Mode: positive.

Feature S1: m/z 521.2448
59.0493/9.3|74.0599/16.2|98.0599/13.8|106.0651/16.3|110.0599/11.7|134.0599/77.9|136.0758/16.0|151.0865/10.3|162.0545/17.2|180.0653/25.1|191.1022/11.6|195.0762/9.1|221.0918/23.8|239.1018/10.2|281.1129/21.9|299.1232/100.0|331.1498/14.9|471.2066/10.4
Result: Ranked ion formulas (unconfirmed): C21H37N4O11+ (100% of fragment height). By mass alone: 151.0865 C8H11N2O+, 136.0758 C8H10NO+, 110.0599 C6H8NO+, 106.0651 C7H8N+, 98.0599 C5H8NO+, 74.0599 C3H8NO+, 59.0493 C3H7O+. Often a marker: 136.0758 (tyrosine immonium); isomers are possible. Elutes at 1.1 min.

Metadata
Source: Mus musculus
Acquired on: Q Exactive
Sample: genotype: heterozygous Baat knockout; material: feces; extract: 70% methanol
Project: BAAT knockout mouse metabolome
